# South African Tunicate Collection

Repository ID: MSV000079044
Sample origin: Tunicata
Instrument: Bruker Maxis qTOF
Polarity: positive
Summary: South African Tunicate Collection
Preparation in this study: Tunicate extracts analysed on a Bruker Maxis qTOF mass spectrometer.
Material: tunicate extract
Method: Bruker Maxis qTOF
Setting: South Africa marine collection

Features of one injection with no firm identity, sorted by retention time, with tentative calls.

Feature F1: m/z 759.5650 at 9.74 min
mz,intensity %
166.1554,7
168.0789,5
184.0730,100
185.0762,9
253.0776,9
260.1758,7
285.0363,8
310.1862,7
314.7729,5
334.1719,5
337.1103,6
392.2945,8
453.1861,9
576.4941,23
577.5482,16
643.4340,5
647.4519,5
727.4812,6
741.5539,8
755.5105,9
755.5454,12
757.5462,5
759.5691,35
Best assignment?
Tentative composition C41H80N2O8P+.

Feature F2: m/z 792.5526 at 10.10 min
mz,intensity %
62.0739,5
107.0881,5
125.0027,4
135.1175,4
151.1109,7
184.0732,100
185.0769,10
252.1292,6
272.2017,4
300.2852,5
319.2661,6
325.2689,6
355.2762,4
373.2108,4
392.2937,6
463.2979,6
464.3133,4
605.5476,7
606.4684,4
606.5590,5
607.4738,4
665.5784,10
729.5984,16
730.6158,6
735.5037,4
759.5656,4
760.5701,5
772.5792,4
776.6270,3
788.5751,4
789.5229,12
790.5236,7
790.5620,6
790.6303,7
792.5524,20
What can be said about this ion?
Tentative composition C45H79NO8P+. Class: Glycerophospholipids. Confidence 0.81.

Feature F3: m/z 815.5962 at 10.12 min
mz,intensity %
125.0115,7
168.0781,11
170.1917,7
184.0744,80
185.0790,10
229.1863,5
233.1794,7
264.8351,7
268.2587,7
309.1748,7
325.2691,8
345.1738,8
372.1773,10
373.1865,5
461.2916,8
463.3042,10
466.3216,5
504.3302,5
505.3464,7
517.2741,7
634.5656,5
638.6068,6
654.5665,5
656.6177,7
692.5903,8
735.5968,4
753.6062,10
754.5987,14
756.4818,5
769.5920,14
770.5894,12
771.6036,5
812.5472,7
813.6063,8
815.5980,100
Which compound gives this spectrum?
Neutral losses: CH2O2 to 769.5920. Low-mass fragments fit 170.1917 C11H24N+.

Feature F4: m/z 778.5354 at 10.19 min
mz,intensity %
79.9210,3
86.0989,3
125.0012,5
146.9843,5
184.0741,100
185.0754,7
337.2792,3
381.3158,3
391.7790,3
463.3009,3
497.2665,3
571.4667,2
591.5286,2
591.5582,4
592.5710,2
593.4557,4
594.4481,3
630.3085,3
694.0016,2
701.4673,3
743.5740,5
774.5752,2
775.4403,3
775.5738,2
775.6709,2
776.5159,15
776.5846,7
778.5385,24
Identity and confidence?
Ion C44H77NO8P+, likely [M+H]+ of C44H76NO8P; structure open. Class: Glycerophospholipids. Confidence 0.84.

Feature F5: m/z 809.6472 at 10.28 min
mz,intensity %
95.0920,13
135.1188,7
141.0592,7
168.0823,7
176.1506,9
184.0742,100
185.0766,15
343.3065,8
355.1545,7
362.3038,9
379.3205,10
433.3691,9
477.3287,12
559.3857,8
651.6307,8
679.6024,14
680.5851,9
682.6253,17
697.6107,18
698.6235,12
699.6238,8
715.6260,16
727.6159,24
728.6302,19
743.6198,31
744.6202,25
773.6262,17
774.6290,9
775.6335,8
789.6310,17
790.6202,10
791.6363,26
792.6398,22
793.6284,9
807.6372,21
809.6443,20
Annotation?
Neutral losses: H2O to 791.6363, 2 H2O to 773.6262.

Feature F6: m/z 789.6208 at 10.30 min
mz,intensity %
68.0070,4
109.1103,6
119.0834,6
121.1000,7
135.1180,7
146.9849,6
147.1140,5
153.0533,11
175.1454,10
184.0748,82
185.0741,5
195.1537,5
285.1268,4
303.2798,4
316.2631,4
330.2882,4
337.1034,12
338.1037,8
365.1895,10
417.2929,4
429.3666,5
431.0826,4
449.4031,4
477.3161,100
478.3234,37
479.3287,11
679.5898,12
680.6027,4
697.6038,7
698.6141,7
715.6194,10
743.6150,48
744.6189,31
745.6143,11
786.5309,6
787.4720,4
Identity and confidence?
Neutral losses: CH2O2 to 743.6150, C2H2O3 to 715.6194. Low-mass fragments fit 135.1180 C10H15+.

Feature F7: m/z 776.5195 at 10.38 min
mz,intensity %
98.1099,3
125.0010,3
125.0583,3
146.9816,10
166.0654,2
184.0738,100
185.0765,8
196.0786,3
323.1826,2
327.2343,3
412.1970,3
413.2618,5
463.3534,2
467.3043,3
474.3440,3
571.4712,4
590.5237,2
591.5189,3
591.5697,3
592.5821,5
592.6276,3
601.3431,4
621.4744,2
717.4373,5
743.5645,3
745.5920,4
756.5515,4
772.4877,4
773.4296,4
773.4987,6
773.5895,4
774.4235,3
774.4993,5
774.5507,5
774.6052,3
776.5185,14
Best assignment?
Ion C44H75NO8P+, likely [M+H]+ of C44H74NO8P; structure open. Confidence 0.75.

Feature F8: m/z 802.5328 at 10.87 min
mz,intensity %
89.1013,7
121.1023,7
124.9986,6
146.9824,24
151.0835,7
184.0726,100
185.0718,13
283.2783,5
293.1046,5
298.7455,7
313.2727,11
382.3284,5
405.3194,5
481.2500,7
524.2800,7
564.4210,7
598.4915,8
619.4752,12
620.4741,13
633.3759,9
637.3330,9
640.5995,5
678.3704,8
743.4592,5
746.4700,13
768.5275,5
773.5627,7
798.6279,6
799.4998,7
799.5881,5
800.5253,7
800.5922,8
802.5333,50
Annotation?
Neutral losses: C4H8 to 746.4700. A weak lead: PC 38:7;O, C46H78NO9P, [M+H-H2O]+. Confidence 0.58.

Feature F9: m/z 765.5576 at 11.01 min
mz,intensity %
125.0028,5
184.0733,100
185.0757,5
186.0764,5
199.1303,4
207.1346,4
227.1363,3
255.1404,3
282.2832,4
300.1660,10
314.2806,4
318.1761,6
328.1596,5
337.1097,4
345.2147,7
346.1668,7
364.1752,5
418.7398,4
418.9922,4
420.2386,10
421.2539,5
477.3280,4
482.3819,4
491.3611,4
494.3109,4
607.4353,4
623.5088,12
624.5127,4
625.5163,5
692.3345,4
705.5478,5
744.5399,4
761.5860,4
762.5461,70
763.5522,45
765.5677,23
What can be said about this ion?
A weak lead: SM 38:6;O3, C43H77N2O7P, [M+H]+.

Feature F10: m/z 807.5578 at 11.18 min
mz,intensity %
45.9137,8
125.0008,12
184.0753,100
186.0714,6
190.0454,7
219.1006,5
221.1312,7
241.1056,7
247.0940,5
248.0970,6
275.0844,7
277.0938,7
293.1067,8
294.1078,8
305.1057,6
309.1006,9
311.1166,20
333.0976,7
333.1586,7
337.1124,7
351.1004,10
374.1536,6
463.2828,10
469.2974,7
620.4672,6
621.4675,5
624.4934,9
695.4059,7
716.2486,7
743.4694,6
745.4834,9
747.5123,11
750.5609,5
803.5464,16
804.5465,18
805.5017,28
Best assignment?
A weak lead: SM 40:7;O4, C45H79N2O8P, [M+H]+. This scan alone may not settle the call. Confidence 0.65.

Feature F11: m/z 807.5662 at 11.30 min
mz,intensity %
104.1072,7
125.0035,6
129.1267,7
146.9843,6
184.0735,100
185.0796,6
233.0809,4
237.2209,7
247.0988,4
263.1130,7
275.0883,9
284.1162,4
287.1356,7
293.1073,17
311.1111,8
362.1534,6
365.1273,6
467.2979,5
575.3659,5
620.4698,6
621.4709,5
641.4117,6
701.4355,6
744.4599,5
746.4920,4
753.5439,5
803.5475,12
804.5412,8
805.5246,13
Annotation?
Likely the lipid SM 40:7;O4 (C45H79N2O8P, [M+H]+). Confidence 0.75.

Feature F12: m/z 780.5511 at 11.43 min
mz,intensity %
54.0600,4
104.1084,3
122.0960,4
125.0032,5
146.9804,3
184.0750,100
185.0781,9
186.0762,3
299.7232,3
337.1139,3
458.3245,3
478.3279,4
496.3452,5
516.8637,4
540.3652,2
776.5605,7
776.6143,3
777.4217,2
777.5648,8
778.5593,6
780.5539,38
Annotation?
Ion C44H79NO8P+, likely [M+H]+ of C44H78NO8P; structure open. Confidence 0.92.

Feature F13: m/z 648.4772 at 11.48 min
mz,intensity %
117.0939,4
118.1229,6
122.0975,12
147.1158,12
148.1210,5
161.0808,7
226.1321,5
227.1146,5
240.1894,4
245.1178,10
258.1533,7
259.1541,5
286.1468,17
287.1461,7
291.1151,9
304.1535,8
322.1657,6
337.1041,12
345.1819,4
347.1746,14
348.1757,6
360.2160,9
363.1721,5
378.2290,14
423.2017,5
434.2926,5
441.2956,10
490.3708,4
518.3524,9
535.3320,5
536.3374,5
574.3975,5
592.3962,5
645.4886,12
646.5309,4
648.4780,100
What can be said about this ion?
Low-mass fragments fit 122.0975 C8H12N+, 118.1229 C6H16NO+.

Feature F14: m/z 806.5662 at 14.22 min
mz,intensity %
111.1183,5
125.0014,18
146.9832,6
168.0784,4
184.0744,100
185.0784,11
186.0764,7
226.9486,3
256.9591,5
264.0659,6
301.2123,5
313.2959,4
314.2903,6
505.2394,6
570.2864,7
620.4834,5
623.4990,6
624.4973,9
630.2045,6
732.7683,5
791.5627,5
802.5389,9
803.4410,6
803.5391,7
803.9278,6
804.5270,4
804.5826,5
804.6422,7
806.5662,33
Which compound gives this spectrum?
Ion C46H81NO8P+, likely [M+H]+ of C46H80NO8P; structure open. Confidence 0.97.
